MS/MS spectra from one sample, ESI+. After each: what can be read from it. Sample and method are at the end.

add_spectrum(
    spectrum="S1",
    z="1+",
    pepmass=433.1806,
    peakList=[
    (85.0298, 3),
    (111.0443, 5, "C6H7O2+"),
    (123.0459, 3),
    (138.0569, 3),
    (155.0702, 29, "C8H11O3+"),
    (166.0499, 100, "C8H8NO3+"),
    (167.0536, 9),
    (173.0809, 7, "C8H13O4+"),
    (181.0370, 3),
    (194.0447, 18, "C9H8NO4+"),
    (195.0522, 7),
    (196.0605, 20, "C9H10NO4+"),
    (208.0634, 3),
    (217.1101, 4),
    (224.0554, 7, "C10H10NO5+"),
    (226.0709, 5, "C10H12NO5+"),
    (254.0532, 4),
    (273.1138, 3)
]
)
Likely formula C18H25NO10 ([M+NH4]+, ion C18H29N2O10+). A better scan would help confirm this. Elutes at 2.6 min.

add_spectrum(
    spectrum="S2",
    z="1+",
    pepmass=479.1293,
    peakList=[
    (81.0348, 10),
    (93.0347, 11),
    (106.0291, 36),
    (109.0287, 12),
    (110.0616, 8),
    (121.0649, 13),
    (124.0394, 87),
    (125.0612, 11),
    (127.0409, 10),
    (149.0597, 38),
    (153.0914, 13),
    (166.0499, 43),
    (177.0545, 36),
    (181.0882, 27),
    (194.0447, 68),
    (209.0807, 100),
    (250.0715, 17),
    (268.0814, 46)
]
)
Low-mass fragments fit 93.0347 C6H5O+, 81.0348 C5H5O+. Tentative formulas, best first: C21H23N2O11+ (91% of fragment height). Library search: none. Elutes at 2.6 min.

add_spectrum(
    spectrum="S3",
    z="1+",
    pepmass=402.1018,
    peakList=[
    (85.0289, 4, "C4H5O2+"),
    (95.0504, 3),
    (109.0299, 3),
    (110.0604, 9, "C6H8NO+"),
    (127.0407, 4),
    (149.0492, 3),
    (166.0498, 33, "C8H8NO3+"),
    (177.0547, 11, "C10H9O3+"),
    (178.0524, 7),
    (194.0204, 3),
    (194.0447, 100, "C9H8NO4+"),
    (195.0482, 11),
    (196.0457, 4),
    (196.0607, 5, "C9H10NO4+"),
    (201.0575, 3),
    (212.0546, 4),
    (224.0371, 21),
    (224.0577, 5)
]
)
Likely formula C16H19NO11 ([M+H]+, ion C16H20NO11+). A better scan would help confirm this. Elutes at 2.6 min.

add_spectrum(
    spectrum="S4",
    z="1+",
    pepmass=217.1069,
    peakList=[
    (83.0506, 16),
    (86.0606, 8),
    (87.0446, 30, "C4H7O2+ (C6H10O3 lost)"),
    (89.0611, 10),
    (98.9757, 11),
    (101.0601, 18, "C5H9O2+ (C5H8O3 lost)"),
    (111.0444, 54, "C6H7O2+ (C4H10O3 lost)"),
    (116.9862, 8),
    (129.0548, 22, "C6H9O3+ (C4H8O2 lost)"),
    (155.0703, 100, "C8H11O3+ (C2H6O2 lost)"),
    (158.0812, 53),
    (172.0970, 12),
    (173.0809, 87, "C8H13O4+ (C2H4O lost)"),
    (174.0870, 11),
    (177.0071, 9),
    (178.0500, 23),
    (199.0968, 10, "C10H15O4+ (H2O lost)"),
    (217.1066, 79, "C10H17O5+ precursor")
]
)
Best ion formula, uncertain: C10H17O5+. A better scan would help confirm this. Elutes at 2.6 min.

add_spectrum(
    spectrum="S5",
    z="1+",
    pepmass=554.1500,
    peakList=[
    (81.0348, 3),
    (85.0298, 2),
    (97.0299, 3),
    (109.0299, 3),
    (125.0615, 5),
    (127.0407, 2),
    (151.0389, 100, "C8H7O3+"),
    (152.0444, 10),
    (169.0495, 19, "C8H9O4+"),
    (170.0550, 2),
    (209.0846, 2),
    (224.0551, 5, "C10H10NO5+"),
    (295.0811, 9, "C14H15O7+"),
    (313.0909, 4, "C14H17O8+")
]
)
Best ion formula, uncertain: C24H28NO14+. Elutes at 2.6 min.

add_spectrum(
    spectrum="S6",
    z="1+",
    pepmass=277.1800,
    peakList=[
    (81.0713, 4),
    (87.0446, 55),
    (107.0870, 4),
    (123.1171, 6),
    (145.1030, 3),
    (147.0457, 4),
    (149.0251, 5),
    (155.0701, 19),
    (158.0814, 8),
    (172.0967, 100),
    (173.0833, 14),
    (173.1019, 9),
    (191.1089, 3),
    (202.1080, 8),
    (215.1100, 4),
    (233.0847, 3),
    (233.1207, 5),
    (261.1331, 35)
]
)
Best ion formula, uncertain: C17H25O3+. The call may need more than this one scan. Much of the strong signal is not assigned to this ion. Elutes at 2.6 min.

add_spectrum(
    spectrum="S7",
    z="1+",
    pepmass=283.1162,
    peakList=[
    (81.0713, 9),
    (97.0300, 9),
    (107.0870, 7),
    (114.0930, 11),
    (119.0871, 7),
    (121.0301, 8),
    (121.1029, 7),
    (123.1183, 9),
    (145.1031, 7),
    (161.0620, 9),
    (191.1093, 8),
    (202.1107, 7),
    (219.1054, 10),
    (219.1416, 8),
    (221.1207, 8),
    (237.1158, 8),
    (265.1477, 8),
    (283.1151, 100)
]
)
Low-mass fragments fit 123.1183 C9H15+. Formula: undetermined. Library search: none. Elutes at 2.6 min.

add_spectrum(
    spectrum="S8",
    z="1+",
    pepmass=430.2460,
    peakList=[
    (81.0704, 9, "C6H9+"),
    (84.0814, 6, "C5H10N+ tetrahydropyridinium (piperidine type)"),
    (99.0445, 7, "C5H7O2+"),
    (102.0917, 8, "C5H12NO+"),
    (115.0393, 9, "C5H7O3+ (*C(=O)CCC(=O)OC)"),
    (123.1171, 23, "C9H15+"),
    (127.0405, 4),
    (159.0653, 24, "C7H11O4+ (*CCOC(=O)CCC(=O)OC)"),
    (166.0522, 8),
    (176.0948, 4),
    (194.0476, 9),
    (216.1230, 100, "C10H18NO4+"),
    (217.1263, 12),
    (224.0556, 12, "C10H10NO5+"),
    (233.1206, 5),
    (235.1359, 4),
    (269.0953, 5),
    (430.2437, 32, "C21H36NO8+ precursor")
]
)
Likely COC(=O)CCC(=O)OCCN1C(C)(C)CC(OC(=O)CCC(=O)OC)CC1(C)C (C21H35NO8, [M+H]+). Elutes at 2.6 min.
Candidates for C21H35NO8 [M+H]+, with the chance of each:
76% COC(=O)CCC(=O)OCCN1C(C)(C)CC(OC(=O)CCC(=O)OC)CC1(C)C
24% none of these

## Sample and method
Organism or sample type: Zea mays
Instrument: Q-Exactive
Health: infected
Method: Q-Exactive LC-MS/MS
Study: 3D-Maize I
Accession: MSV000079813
